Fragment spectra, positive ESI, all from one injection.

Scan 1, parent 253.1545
moz 70.065 | int 1000 | label C4H8N+ (loss of C9H13NO3)
moz 72.081 | int 98 | label C4H10N+ (loss of C9H11NO3)
moz 81.034 | int 64 | label C5H5O+ (loss of C8H16N2O2)
moz 84.081 | int 326 | label C5H10N+ (loss of C8H11NO3)
moz 86.097 | int 169 | label C5H12N+ (loss of C8H9NO3)
moz 87.044 | int 115 | label C4H7O2+ (loss of C9H14N2O)
moz 88.076 | int 109 | label C4H10NO+ (loss of C9H11NO2)
moz 104.107 | int 204 | label C5H14NO+ (loss of C8H7NO2)
moz 107.049 | int 136 | label C7H7O+ (loss of C6H14N2O2)
moz 110.060 | int 58 | label C6H8NO+ (loss of C7H13NO2)
moz 110.071 | int 102
moz 120.081 | int 118 | label C8H10N+ (loss of C5H11NO3)
moz 121.065 | int 100 | label C8H9O+ (loss of C5H12N2O2)
moz 130.086 | int 92 | label C6H12NO2+ (loss of C7H9NO)
moz 136.076 | int 115 | label C8H10NO+ (loss of C5H11NO2)
moz 137.046 | int 107
moz 138.019 | int 77 | label C6H4NO3+ (loss of C7H17N)
moz 162.092 | int 160 | label C10H12NO+ (loss of C3H9NO2)
moz 165.100 | int 86
moz 166.086 | int 145 | label C9H12NO2+ (loss of C4H9NO)
moz 167.118 | int 73 | label C9H15N2O+ (loss of C4H6O2)
moz 178.086 | int 73 | label C10H12NO2+ (loss of C3H9NO)
moz 179.118 | int 62 | label C10H15N2O+ (loss of C3H6O2)
moz 190.086 | int 114 | label C11H12NO2+ (loss of C2H9NO)
moz 194.128 | int 63
moz 195.113 | int 484 | label C10H15N2O2+ (loss of C3H6O)
moz 206.117 | int 174 | label C12H16NO2+ (loss of CH5NO)
moz 207.112 | int 107 | label C11H15N2O2+ (loss of C2H6O)
moz 208.097 | int 156 | label C11H14NO3+ (loss of C2H7N)
moz 218.081 | int 70
moz 235.108 | int 72
moz 235.143 | int 203 | label C13H19N2O2+ (loss of H2O)
moz 236.090 | int 152
moz 236.128 | int 70 | label C13H18NO3+ (loss of NH3)
moz 237.159 | int 252
moz 253.154 | int 569 | label C13H21N2O3+ (precursor)
ID: Tentatively NCCCCNC(Cc1ccc(O)cc1)C(=O)O or a related isomer (C13H20N2O3, [M+H]+). tR 0.6 min.
Structure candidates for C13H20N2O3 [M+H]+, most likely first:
- NCCCCNC(Cc1ccc(O)cc1)C(=O)O (46%)
- none of these (54%)

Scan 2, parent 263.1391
moz 55.055 | int 76 | label C4H7+
moz 60.045 | int 43 | label C2H6NO+
moz 70.065 | int 136 | label C4H8N+ (loss of C10H11NO3)
moz 72.081 | int 67 | label C4H10N+ (loss of C10H9NO3)
moz 81.034 | int 44 | label C5H5O+ (loss of C9H14N2O2)
moz 82.065 | int 19 | label C5H8N+ (loss of C9H11NO3)
moz 83.049 | int 45 | label C5H7O+ (loss of C9H12N2O2)
moz 84.045 | int 39 | label C4H6NO+ (loss of C10H13NO2)
moz 84.081 | int 177 | label C5H10N+ (loss of C9H9NO3)
moz 86.060 | int 54 | label C4H8NO+ (loss of C10H11NO2)
moz 86.097 | int 98 | label C5H12N+ (loss of C9H7NO3)
moz 98.060 | int 22 | label C5H8NO+ (loss of C9H11NO2)
moz 101.060 | int 82 | label C5H9O2+ (loss of C9H10N2O)
moz 110.071 | int 21
moz 111.044 | int 25 | label C6H7O2+ (loss of C8H12N2O)
moz 114.055 | int 20 | label C5H8NO2+ (loss of C9H11NO)
moz 114.066 | int 54
moz 116.071 | int 52 | label C5H10NO2+ (loss of C9H9NO)
moz 120.081 | int 26 | label C8H10N+ (loss of C6H9NO3)
moz 130.087 | int 28 | label C6H12NO2+ (loss of C8H7NO)
moz 145.076 | int 42 | label C9H9N2+ (loss of C5H10O3)
moz 146.027 | int 19
moz 149.060 | int 22 | label C9H9O2+ (loss of C5H10N2O)
moz 157.076 | int 25 | label C10H9N2+ (loss of C4H10O3)
moz 163.087 | int 191 | label C9H11N2O+ (loss of C5H8O2)
moz 182.128 | int 46
moz 203.082 | int 24 | label C11H11N2O2+ (loss of C3H8O)
moz 216.032 | int 26
moz 216.122 | int 62
moz 218.047 | int 20
moz 218.093 | int 79 | label C13H14O3+•
moz 244.027 | int 23
moz 245.093 | int 61
moz 246.037 | int 61
moz 246.072 | int 24
moz 263.139 | int 1000 | label C14H19N2O3+ (precursor)
ID: Likely formula C14H18N2O3 ([M+H]+, ion C14H19N2O3+). This scan alone may not settle the call. tR 0.6 min.

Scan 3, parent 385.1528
moz 70.065 | int 669 | label C4H8N+
moz 72.081 | int 210 | label C4H10N+
moz 74.060 | int 47 | label C3H8NO+
moz 82.065 | int 51 | label C5H8N+
moz 84.045 | int 38
moz 84.081 | int 359 | label C5H10N+
moz 86.096 | int 105 | label C5H12N+
moz 98.060 | int 42 | label C5H8NO+
moz 108.044 | int 33
moz 110.071 | int 127 | label C5H8N3+
moz 114.066 | int 87 | label C4H8N3O+
moz 114.091 | int 121 | label C6H12NO+
moz 116.070 | int 214 | label C5H10NO2+
moz 127.039 | int 224 | label C6H7O3+
moz 128.070 | int 52 | label C6H10NO2+
moz 129.103 | int 45 | label C6H13N2O+
moz 130.086 | int 149 | label C6H12NO2+
moz 136.062 | int 99 | label C4H10NO4+
moz 136.076 | int 39
moz 140.070 | int 42 | label C7H10NO2+
moz 152.070 | int 43 | label C8H10NO2+
moz 162.078 | int 123 | label C9H10N2O+•
moz 182.080 | int 49
moz 188.057 | int 86
moz 192.051 | int 41
moz 198.124 | int 42 | label C9H16N3O2+ (loss of C7H9NO3S)
moz 206.044 | int 87 | label C10H8NO4+ (loss of C6H17N3OS)
moz 234.062 | int 52
moz 244.129 | int 108 | label C10H18N3O4+ (loss of C6H7NOS)
moz 252.073 | int 1000
moz 253.076 | int 195
moz 295.200 | int 99
moz 340.133 | int 49 | label C15H22N3O4S+ (loss of CH3NO)
moz 368.129 | int 333 | label C16H22N3O5S+ (loss of NH3)
moz 369.129 | int 46
moz 385.157 | int 105 | label C16H25N4O5S+ (precursor)
ID: Ion formula probably C16H25N4O5S+. tR 0.6 min.

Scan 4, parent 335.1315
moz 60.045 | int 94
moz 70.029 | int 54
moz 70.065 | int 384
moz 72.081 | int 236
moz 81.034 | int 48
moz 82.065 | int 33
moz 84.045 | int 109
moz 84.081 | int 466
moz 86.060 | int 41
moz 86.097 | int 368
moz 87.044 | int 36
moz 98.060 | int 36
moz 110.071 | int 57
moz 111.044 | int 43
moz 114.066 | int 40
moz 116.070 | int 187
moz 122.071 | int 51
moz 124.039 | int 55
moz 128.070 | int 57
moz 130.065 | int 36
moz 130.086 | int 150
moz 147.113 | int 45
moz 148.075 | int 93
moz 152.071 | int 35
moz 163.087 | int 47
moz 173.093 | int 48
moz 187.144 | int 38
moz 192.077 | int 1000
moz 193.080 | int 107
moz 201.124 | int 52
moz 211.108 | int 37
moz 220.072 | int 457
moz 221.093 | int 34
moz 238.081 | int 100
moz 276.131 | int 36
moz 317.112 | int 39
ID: Low-mass fragments fit 116.070 C5H10NO2+, 86.097 C5H12N+, 84.081 C5H10N+, 84.045 C4H6NO+, 72.081 C4H10N+, 70.065 C4H8N+, 70.029 C3H4NO+, 60.045 C2H6NO+. Possible markers: 86.097 (leucine or isoleucine immonium), 84.081 (lysine or pipecolate immonium), 70.065 (proline immonium). No confident formula. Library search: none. tR 0.6 min.

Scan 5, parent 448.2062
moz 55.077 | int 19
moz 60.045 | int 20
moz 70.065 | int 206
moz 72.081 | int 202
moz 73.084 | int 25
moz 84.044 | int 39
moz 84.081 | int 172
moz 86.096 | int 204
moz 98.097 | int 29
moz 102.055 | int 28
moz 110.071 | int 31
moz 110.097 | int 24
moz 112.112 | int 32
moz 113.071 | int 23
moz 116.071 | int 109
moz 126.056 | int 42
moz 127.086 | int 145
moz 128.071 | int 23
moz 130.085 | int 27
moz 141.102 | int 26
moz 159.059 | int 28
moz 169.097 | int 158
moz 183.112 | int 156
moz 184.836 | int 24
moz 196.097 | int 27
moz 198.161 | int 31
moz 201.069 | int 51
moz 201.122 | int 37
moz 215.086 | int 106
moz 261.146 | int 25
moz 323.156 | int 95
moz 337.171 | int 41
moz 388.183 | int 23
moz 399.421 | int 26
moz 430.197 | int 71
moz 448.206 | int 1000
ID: Precursor loses H2O to 430.197. Low-mass fragments fit 128.071 C6H10NO2+, 126.056 C6H8NO2+, 116.071 C5H10NO2+, 113.071 C5H9N2O+, 112.112 C7H14N+, 110.097 C7H12N+, 102.055 C4H8NO2+, 98.097 C6H12N+, 86.096 C5H12N+, 84.081 C5H10N+, 84.044 C4H6NO+, 72.081 C4H10N+, 70.065 C4H8N+, 60.045 C2H6NO+. Possible markers: 86.096 (leucine or isoleucine immonium), 84.081 (lysine or pipecolate immonium), 84.044 (glutamate or glutamine fragment). No confident formula. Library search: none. tR 0.6 min.

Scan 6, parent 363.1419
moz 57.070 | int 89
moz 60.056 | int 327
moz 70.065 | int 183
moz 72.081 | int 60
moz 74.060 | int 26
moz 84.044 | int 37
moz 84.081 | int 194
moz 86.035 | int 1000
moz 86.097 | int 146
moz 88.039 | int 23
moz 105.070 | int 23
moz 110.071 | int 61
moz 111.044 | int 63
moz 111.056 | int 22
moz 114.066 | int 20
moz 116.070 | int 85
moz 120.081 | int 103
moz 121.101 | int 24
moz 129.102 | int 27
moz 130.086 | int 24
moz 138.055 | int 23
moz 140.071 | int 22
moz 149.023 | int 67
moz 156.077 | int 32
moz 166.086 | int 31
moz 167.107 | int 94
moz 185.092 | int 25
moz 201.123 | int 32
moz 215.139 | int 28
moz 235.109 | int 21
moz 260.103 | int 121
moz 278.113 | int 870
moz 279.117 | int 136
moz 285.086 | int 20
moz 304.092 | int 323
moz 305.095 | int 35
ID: Low-mass fragments fit 120.081 C8H10N+, 116.070 C5H10NO2+, 86.097 C5H12N+, 84.081 C5H10N+, 72.081 C4H10N+, 70.065 C4H8N+, 57.070 C4H9+. Possible markers: 84.081 (lysine or pipecolate immonium), 70.065 (proline immonium). No confident formula. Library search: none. tR 0.7 min.

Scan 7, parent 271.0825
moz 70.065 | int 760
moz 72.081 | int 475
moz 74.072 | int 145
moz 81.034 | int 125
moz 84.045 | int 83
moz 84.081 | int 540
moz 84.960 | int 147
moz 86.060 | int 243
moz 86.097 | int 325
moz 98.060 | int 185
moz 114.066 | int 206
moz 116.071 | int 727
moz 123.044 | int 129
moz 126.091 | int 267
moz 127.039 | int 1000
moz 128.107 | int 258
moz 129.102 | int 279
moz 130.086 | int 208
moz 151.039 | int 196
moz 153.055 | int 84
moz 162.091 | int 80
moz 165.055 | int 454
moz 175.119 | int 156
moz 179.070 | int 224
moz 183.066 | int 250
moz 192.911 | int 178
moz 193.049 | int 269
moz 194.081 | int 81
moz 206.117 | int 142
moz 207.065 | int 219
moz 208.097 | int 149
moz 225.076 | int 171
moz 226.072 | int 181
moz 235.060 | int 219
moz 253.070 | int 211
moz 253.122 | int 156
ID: Precursor loses 2 H2O to 235.060, CH2O2 to 225.076. Formula candidates: C13H11N4O3+ (74% of fragment height). Top candidate: [M+H]+ of C13H10N4O3. Assuming C13H11N4O3+: main product ions: 235.060 C13H7N4O+, 225.076 C12H9N4O+, 207.065 C12H7N4+, 183.066 C10H7N4+, 165.055 C9H9O3+, 151.039 C8H7O3+, 127.039 C6H7O3+, 123.044 C7H7O2+, 84.045 C4H6NO+, 81.034 C5H5O+. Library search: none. tR 0.7 min.

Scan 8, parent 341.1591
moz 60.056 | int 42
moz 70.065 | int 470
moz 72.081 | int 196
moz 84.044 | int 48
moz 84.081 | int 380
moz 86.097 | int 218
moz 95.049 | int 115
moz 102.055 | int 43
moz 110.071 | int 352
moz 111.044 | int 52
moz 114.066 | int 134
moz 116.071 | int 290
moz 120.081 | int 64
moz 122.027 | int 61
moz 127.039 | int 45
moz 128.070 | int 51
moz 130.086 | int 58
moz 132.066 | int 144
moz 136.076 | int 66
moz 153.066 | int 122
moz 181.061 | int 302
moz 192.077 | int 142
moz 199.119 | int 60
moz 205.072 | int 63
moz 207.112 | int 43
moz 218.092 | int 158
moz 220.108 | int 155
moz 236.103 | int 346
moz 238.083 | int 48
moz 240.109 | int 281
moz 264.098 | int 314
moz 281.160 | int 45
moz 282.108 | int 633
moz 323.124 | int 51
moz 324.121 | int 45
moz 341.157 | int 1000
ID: Low-mass fragments fit 132.066 C5H10NO3+, 120.081 C8H10N+, 116.071 C5H10NO2+, 102.055 C4H8NO2+, 86.097 C5H12N+, 84.081 C5H10N+, 84.044 C4H6NO+, 72.081 C4H10N+, 70.065 C4H8N+. Possible markers: 86.097 (leucine or isoleucine immonium), 84.081 (lysine or pipecolate immonium), 70.065 (proline immonium). No confident formula. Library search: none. tR 0.7 min.

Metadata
Sample origin: Mus musculus
Instrument: Q Exactive
Preparation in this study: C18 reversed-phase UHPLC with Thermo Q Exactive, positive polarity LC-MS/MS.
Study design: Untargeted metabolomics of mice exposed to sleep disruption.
Treatment: sleep disruption (group not specified)
Strain: C57BL/6N
Method: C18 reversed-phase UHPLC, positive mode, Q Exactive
Project: ONR MouseStudy
Repository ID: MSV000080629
